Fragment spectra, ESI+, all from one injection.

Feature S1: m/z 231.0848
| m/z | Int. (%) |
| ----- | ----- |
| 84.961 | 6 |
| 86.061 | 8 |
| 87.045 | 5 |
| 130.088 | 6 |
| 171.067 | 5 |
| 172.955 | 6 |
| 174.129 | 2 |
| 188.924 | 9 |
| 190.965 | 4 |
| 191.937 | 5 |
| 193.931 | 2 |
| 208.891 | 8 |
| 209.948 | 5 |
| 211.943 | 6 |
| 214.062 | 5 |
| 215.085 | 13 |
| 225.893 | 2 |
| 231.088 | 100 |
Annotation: Ion formula C9H12N4NaO2+; adduct and structure open. This ion alone may not settle the call. Eluted at 24 s.

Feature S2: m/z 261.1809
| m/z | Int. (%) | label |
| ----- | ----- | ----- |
| 100.076 | 5 | C5H10NO+ |
| 112.076 | 5 | C6H10NO+ |
| 114.091 | 78 | C6H12NO+ |
| 115.094 | 5 |  |
| 132.102 | 100 | C6H14NO2+ |
| 155.070 | 3 |  |
| 158.117 | 33 | C8H16NO2+ |
| 159.121 | 3 |  |
| 261.181 | 63 | C12H25N2O4+ (precursor) |
Annotation: Best ion formula, uncertain: C12H25N2O4+. (p = 0.85). Eluted at 22 s.

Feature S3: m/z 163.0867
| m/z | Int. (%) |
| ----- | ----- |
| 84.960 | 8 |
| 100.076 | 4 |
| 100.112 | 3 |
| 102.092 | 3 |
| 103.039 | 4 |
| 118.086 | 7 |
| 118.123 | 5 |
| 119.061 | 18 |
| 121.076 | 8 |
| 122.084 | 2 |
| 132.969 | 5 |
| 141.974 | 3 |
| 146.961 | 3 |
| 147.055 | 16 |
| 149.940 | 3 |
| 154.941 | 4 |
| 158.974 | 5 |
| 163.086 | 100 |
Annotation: Ion C9H11N2O+, likely [M+H]+ of C9H10N2O; structure open. Eluted at 20 s.

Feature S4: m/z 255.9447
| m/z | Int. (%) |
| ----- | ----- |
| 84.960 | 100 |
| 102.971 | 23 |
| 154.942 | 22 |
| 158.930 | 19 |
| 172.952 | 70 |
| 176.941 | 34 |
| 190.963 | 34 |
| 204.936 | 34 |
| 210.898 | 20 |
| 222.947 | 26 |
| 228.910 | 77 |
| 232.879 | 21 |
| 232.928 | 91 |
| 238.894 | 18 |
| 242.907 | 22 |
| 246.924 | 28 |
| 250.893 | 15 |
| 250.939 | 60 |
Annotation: Reads as inorganic or metal-containing ion. This scan alone may not settle the call. (p = 0.74). Eluted at 21 s.

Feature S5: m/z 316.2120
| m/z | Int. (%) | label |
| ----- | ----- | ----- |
| 84.081 | 5 | C5H10N+ |
| 85.066 | 5 | C5H9O+ |
| 99.044 | 5 | C5H7O2+ |
| 102.092 | 34 | C5H12NO+ |
| 115.039 | 6 | C5H7O3+ |
| 123.117 | 9 | C9H15+ |
| 159.065 | 22 | C7H11O4+ |
| 172.955 | 10 |  |
| 176.092 | 18 | C7H14NO4+ |
| 214.963 | 6 |  |
| 216.123 | 79 | C10H18NO4+ |
| 217.126 | 13 |  |
| 252.918 | 9 |  |
| 254.952 | 6 |  |
| 256.905 | 9 |  |
| 270.928 | 7 |  |
| 274.916 | 7 |  |
| 316.211 | 100 | C16H30NO5+ (precursor) |
Annotation: [M+H]+ of C16H29NO5; best candidate, uncertain: COC(=O)CCC(=O)OCCN1C(C)(C)CC(O)CC1(C)C. (p = 0.61). Eluted at 22 s.
Possible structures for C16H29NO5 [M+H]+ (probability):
COC(=O)CCC(=O)OCCN1C(C)(C)CC(O)CC1(C)C 61%
C=C(CC(=O)OC)OOCCN1C(C)(C)CC(O)CC1(C)C 6%
COC(=O)CCC(=O)OCCN1C(C)(C)CCC(O)C1(C)C 3%
none of these 30%

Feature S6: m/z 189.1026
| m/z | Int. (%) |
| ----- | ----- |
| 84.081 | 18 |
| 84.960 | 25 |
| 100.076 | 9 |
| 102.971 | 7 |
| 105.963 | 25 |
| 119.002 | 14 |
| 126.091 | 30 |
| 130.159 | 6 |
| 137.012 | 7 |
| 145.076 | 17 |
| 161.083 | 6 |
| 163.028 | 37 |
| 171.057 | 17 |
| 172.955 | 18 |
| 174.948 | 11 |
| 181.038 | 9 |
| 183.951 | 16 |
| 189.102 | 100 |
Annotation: Best ion formula, uncertain: C11H13N2O+. This scan alone may not settle the call. Eluted at 20 s.

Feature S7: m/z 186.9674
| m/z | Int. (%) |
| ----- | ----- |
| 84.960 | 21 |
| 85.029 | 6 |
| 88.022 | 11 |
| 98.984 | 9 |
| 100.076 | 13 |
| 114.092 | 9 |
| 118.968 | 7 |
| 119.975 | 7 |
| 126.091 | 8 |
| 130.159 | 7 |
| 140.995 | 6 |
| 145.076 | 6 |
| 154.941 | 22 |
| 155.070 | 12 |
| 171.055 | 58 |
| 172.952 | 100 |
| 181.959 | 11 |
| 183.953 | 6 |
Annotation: Reads as metal adduct ion. (p = 0.58). Eluted at 22 s.

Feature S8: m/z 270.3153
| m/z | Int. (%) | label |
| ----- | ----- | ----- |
| 100.112 | 4 |  |
| 114.128 | 4 | C7H16N+ |
| 123.092 | 36 |  |
| 149.070 | 3 |  |
| 156.175 | 100 | C10H22N+ |
| 157.178 | 9 |  |
| 186.222 | 9 | C12H28N+ loss of C6H12 |
| 270.315 | 93 | C18H40N+ (precursor) |
Annotation: Best ion formula, uncertain: C18H40N+. (p = 0.60). Eluted at 26 s.
Possible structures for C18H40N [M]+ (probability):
dihexyl(dipropyl)azanium, CCCCCC[N+](CCC)(CCC)CCCCCC 27%
none of these 73%

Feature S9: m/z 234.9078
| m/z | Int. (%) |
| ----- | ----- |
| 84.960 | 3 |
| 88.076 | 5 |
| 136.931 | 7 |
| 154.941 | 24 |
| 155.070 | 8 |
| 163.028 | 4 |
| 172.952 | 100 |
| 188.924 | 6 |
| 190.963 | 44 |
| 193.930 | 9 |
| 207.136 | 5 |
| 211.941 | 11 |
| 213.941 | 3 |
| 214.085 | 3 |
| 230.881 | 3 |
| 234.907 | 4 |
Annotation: Probably not a sample metabolite as such: iron adduct ion, FeC5H4O5Cl+. (p = 0.70). Eluted at 22 s.

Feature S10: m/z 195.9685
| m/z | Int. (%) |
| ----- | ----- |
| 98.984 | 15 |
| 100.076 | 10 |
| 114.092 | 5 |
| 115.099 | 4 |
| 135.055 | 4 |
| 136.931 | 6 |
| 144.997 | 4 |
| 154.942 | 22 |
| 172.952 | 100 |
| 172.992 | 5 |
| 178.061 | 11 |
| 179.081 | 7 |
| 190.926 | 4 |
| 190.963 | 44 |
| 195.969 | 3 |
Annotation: Reads as inorganic or metal-containing ion. (p = 0.80). Eluted at 24 s.

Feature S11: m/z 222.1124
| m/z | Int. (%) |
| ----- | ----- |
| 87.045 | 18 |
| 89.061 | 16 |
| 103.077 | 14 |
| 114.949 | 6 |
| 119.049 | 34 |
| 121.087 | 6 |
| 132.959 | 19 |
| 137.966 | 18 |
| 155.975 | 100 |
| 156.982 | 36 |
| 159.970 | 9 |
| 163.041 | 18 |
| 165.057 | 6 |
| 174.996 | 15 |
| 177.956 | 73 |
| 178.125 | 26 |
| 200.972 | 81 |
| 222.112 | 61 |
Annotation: Ion formula C12H16NO3+; adduct and structure open. This scan alone may not settle the call. Much of the strong signal is not assigned to this ion. Eluted at 15 s.

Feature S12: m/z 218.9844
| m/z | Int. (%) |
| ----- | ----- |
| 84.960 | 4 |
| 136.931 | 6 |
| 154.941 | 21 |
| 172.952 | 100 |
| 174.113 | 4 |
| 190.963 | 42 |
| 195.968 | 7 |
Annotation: Reads as inorganic or metal-containing ion. (p = 0.80). Eluted at 21 s.

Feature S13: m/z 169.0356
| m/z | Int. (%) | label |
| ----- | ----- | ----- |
| 84.960 | 1 |  |
| 98.035 | 4 | C3H4N3O+ loss of C2HNO2 |
| 116.966 | 2 |  |
| 119.951 | 1 |  |
| 126.030 | 11 | C4H4N3O2+ loss of HNCO |
| 126.956 | 2 |  |
| 130.982 | 3 |  |
| 141.041 | 28 | C4H5N4O2+ loss of CO |
| 142.045 | 1 |  |
| 144.040 | 1 |  |
| 144.966 | 2 |  |
| 144.997 | 6 |  |
| 145.998 | 1 |  |
| 146.993 | 5 |  |
| 152.009 | 7 |  |
| 154.941 | 2 |  |
| 163.976 | 1 |  |
| 169.035 | 100 | C5H5N4O3+ (precursor) |
Annotation: Tentatively Uric acid, O=c1[nH]c(=O)c2[nH]c(O)nc2[nH]1 or a related isomer (C5H4N4O3, [M+H]+). This scan alone may not settle the call. (p = 0.57). Eluted at 23 s.
Possible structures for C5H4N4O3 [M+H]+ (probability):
Uric acid, O=c1[nH]c(=O)c2[nH]c(O)nc2[nH]1 43%
2,4-dihydro-1H-pyrazolo[4,3-d]pyrimidine-3,5,7-trione, O=c1[nH]c(=O)c2[nH][nH]c(=O)c2[nH]1 3%
none of these 54%

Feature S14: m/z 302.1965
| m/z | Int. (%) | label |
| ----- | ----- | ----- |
| 84.960 | 10 |  |
| 98.985 | 8 |  |
| 102.092 | 85 | C5H12NO+ |
| 123.117 | 24 | C9H15+ |
| 154.944 | 8 |  |
| 162.076 | 12 | C6H12NO4+ |
| 172.952 | 30 |  |
| 174.115 | 8 | C8H16NO3+ |
| 190.963 | 12 |  |
| 199.993 | 8 |  |
| 202.107 | 42 | C9H16NO4+ |
| 243.004 | 10 |  |
| 256.905 | 11 |  |
| 261.013 | 9 |  |
| 268.892 | 8 |  |
| 274.914 | 13 |  |
| 280.862 | 8 |  |
| 302.196 | 100 | C15H28NO5+ (precursor) |
Annotation: Best ion formula, uncertain: C15H28NO5+. (p = 0.78). Eluted at 21 s.
Possible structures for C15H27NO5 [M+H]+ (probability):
CC1(C)CC(OC(=O)CCC(=O)O)CC(C)(C)N1CCO 9%
CCON1C(C)(C)CC(OC(=O)CCC(=O)O)CC1(C)C 4%
none of these 87%

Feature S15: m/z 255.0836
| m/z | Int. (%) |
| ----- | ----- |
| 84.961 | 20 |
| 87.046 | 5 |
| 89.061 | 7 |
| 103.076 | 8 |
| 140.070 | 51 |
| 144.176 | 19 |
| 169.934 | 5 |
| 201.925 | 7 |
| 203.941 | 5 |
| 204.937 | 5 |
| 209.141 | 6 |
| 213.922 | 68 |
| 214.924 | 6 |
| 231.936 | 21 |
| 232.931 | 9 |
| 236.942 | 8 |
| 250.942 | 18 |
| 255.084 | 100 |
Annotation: Best ion formula, uncertain: C10H16NaO6+. This ion alone may not settle the call. Much of the strong signal is not assigned to this ion. Eluted at 15 s.

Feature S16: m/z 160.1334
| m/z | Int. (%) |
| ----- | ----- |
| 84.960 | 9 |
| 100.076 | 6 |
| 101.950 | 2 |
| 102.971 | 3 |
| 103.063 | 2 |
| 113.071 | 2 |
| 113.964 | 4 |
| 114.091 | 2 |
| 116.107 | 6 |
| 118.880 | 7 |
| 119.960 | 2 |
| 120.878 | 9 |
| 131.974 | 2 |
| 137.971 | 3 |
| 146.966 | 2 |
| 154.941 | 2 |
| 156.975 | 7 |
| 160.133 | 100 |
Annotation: Ion formula C8H18NO2+; adduct and structure open. Eluted at 20 s.

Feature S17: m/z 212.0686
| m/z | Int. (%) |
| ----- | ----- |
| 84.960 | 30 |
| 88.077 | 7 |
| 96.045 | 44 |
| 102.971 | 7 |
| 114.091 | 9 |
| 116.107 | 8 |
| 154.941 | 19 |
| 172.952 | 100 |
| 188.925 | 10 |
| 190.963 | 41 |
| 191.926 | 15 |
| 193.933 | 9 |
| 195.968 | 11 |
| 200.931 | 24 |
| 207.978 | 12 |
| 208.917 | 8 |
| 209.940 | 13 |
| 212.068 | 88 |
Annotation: Ion formula C8H15KNO3+; adduct and structure open. This ion alone may not settle the call. Much of the strong signal is not assigned to this ion. Eluted at 20 s.

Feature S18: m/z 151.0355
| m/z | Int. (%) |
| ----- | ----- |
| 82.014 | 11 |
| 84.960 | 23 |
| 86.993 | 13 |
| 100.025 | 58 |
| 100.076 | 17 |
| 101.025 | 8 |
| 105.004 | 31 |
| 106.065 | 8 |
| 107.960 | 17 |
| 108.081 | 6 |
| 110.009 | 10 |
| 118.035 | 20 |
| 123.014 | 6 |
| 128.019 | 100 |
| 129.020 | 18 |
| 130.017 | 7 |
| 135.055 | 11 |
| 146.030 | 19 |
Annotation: Probably not a sample metabolite as such: magnesium adduct ion, MgC5H7N2O2+. (p = 0.79). Eluted at 18 s.

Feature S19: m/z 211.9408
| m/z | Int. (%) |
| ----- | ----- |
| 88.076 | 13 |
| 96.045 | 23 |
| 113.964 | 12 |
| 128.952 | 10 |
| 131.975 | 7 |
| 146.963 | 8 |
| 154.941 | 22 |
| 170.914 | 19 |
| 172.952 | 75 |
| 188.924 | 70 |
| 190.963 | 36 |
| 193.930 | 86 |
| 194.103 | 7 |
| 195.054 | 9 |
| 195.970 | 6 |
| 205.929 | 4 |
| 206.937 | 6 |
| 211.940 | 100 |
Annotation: Probably not a sample metabolite as such: iron adduct ion, FeC3H7NO4Cl+. (p = 0.87). Eluted at 24 s.

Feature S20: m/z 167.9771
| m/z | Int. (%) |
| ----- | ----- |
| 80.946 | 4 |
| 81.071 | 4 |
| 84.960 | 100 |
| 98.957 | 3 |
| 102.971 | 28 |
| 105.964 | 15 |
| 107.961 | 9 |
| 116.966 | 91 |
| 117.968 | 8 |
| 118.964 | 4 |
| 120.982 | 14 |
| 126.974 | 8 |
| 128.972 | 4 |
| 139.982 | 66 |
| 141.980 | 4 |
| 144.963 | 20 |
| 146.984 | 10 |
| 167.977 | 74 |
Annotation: Reads as inorganic or metal-containing ion. (p = 0.80). Eluted at 16 s.

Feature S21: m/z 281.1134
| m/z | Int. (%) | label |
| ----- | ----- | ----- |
| 84.961 | 4 |  |
| 87.045 | 6 | C4H7O2+ |
| 89.060 | 29 | C4H9O2+ |
| 95.086 | 5 | C7H11+ |
| 107.071 | 30 | C4H11O3+ |
| 109.102 | 4 |  |
| 133.087 | 6 |  |
| 147.056 | 5 | C8H7N2O+ |
| 175.052 | 18 | C9H7N2O2+ |
| 193.097 | 27 | C10H13N2O2+ loss of C3H4O3 |
| 199.984 | 5 |  |
| 208.886 | 5 |  |
| 219.076 | 100 | C11H11N2O3+ loss of C2H6O2 |
| 220.081 | 5 |  |
| 226.898 | 4 |  |
| 231.902 | 7 |  |
| 237.087 | 35 | C11H13N2O4+ loss of C2H4O |
| 253.884 | 8 |  |
Annotation: Best ion formula, uncertain: C13H17N2O5+. This scan alone may not settle the call. (p = 0.69). Eluted at 14 s.
Possible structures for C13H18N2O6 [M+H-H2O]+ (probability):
Cc1ccc(NC(=O)OCCO)cc1NC(=O)OCCO 21%
none of these 79%

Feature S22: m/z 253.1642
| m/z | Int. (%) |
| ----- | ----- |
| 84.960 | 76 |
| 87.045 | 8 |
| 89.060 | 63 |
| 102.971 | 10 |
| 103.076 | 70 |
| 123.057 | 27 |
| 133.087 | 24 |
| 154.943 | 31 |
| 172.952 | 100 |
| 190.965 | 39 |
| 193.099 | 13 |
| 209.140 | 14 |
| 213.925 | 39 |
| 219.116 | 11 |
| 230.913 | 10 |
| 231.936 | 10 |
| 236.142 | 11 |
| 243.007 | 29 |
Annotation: Ion formula C11H25O6+; adduct and structure open. Much of the strong signal is not assigned to this ion. Eluted at 17 s.

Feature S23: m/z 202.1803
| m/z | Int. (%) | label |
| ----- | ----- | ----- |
| 84.960 | 5 |  |
| 85.065 | 2 | C5H9O+ |
| 102.092 | 48 | C5H12NO+ |
| 103.095 | 3 |  |
| 114.091 | 4 | C6H12NO+ loss of C5H12O |
| 120.102 | 2 | C5H14NO2+ loss of C6H10 |
| 120.878 | 10 |  |
| 123.117 | 2 | C9H15+ loss of C2H9NO2 |
| 130.159 | 22 | C8H20N+ loss of C3H4O2 |
| 156.974 | 6 |  |
| 159.091 | 3 |  |
| 172.952 | 4 |  |
| 174.985 | 4 |  |
| 179.990 | 19 |  |
| 180.991 | 2 |  |
| 185.071 | 3 |  |
| 198.001 | 7 |  |
| 202.180 | 100 | C11H24NO2+ (precursor) |
Annotation: Tentatively 4-Hydroxy-1-(2-hydroxyethyl)-2,2,6,6-tetramethylpiperidine, CC1(C)CC(O)CC(C)(C)N1CCO or a related isomer (C11H23NO2, [M+H]+). (p = 0.57). Eluted at 19 s.
Possible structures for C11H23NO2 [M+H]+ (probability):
4-Hydroxy-1-(2-hydroxyethyl)-2,2,6,6-tetramethylpiperidine, CC1(C)CC(O)CC(C)(C)N1CCO 28%
none of these 72%

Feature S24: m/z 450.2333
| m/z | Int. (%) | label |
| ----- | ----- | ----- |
| 83.050 | 4 |  |
| 111.044 | 13 | C6H7O2+ |
| 129.056 | 4 | C6H9O3+ |
| 155.070 | 100 |  |
| 156.076 | 9 |  |
| 173.081 | 22 | C8H13O4+ |
| 217.107 | 16 | C10H17O5+ |
| 389.182 | 11 | C18H29O9+ loss of C2H7NO |
| 433.150 | 4 |  |
| 433.206 | 85 | C20H33O10+ loss of NH3 |
| 434.210 | 24 |  |
Annotation: [M+NH4]+ of C20H32O10, probably 1,4,7,14,17,20-hexaoxacyclohexacosane-8,13,21,26-tetrone, O=C1CCCCC(=O)OCCOCCOC(=O)CCCCC(=O)OCCOCCO1. Class: Carboxylic acids and derivatives. (p = 0.74). Eluted at 16 s.
Possible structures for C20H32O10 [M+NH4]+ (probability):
1,4,7,14,17,20-hexaoxacyclohexacosane-8,13,21,26-tetrone, O=C1CCCCC(=O)OCCOCCOC(=O)CCCCC(=O)OCCOCCO1 74%
none of these 26%

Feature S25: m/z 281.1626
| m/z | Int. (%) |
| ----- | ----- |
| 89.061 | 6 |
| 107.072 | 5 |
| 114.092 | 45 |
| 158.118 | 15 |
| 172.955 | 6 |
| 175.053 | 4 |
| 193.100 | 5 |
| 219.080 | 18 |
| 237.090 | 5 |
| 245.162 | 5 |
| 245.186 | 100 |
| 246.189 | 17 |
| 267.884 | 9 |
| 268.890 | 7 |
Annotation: Precursor loses HCl to 245.186. Fragments with one fitting formula: 89.061 C4H9O2+. Formula: undetermined. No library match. Eluted at 23 s.

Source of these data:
Species: Homo sapiens
Acquired on: Q Exactive
Study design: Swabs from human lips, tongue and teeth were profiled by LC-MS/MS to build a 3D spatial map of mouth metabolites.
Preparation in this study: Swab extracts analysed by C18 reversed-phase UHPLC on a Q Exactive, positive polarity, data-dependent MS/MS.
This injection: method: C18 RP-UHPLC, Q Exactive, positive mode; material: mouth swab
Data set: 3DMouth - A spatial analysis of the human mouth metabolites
Tags: Human, Swab, Mouth, Teeth
Repository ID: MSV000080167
